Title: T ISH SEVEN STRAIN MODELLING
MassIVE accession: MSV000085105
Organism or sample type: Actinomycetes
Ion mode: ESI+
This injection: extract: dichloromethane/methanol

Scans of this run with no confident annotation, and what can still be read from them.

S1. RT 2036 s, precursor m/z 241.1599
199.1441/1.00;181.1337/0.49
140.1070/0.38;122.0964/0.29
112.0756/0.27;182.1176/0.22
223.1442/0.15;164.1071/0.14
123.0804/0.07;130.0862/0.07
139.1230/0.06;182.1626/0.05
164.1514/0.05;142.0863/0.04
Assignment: Formula: undetermined. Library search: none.

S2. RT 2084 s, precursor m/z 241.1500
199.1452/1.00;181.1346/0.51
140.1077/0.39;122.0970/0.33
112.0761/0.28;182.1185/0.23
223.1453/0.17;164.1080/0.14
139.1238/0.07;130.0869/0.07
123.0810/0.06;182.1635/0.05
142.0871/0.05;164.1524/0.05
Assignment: Formula: undetermined. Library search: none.

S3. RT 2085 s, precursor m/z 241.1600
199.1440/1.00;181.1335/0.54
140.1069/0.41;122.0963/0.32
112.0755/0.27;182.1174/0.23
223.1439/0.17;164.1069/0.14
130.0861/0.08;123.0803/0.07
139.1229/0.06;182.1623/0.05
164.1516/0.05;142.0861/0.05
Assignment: Formula: undetermined. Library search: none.

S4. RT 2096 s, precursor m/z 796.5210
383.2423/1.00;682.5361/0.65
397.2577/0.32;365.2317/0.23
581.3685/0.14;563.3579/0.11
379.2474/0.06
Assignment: [M+NH4]+ of C43H70O12; probably Trinactin, CCC1CC2CCC(O2)C(C)C(=O)OC(CC)CC2CCC(O2)C(C)C(=O)OC(CC)CC2CCC(O2)C(C)C(=O)OC(C)CC2CCC(O2)C(C)C(=O)O1 or a near isomer.
Fragment ions: 365.2317: C21H33O5+; 379.2474: C22H35O5+; 383.2423: C21H35O6+; 397.2577: C22H37O6+; 563.3579: C32H51O8+; 581.3685: C32H53O9+
Ranked candidates for C43H70O12 [M+NH4]+: Trinactin, CCC1CC2CCC(O2)C(C)C(=O)OC(CC)CC2CCC(O2)C(C)C(=O)OC(CC)CC2CCC(O2)C(C)C(=O)OC(C)CC2CCC(O2)C(C)C(=O)O1 0.39; CCC1CC2CCC(O2)C(C)C(=O)OC(C)CC2CCC(O2)C(C)C(=O)OC(C(C)C)CC2CCC(O2)C(C)C(=O)OC(C)CC2CCC(O2)C(C)C(=O)O1 0.14; something else 0.47

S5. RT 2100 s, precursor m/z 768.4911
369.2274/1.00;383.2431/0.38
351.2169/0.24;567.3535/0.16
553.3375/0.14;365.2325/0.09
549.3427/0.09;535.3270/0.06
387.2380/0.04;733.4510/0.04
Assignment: Likely Monactin, CCC1CC2CCC(O2)C(C)C(=O)OC(C)CC2CCC(O2)C(C)C(=O)OC(C)CC2CCC(O2)C(C)C(=O)OC(C)CC2CCC(O2)C(C)C(=O)O1 (C41H66O12, [M+NH4]+).
Fragment ions: 351.2169: C20H31O5+; 365.2325: C21H33O5+; 369.2274: C20H33O6+; 383.2431: C21H35O6+; 387.2380: C20H35O7+; 535.3270: C30H47O8+; 549.3427: C31H49O8+; 553.3375: C30H49O9+; 567.3535: C31H51O9+; 733.4510: C41H65O11+ (loss of H2O + NH3)
Ranked candidates for C41H66O12 [M+NH4]+: Monactin, CCC1CC2CCC(O2)C(C)C(=O)OC(C)CC2CCC(O2)C(C)C(=O)OC(C)CC2CCC(O2)C(C)C(=O)OC(C)CC2CCC(O2)C(C)C(=O)O1 0.81; CC1CC2CCC(O2)C(C)C(=O)OC(C)CC2CCC(O2)C(C)C(=O)OC(C)CC2CCC(O2)C(C)C(=O)OC(C)CC2CCC(O2)C(C)C(=O)CO1 0.05; something else 0.14
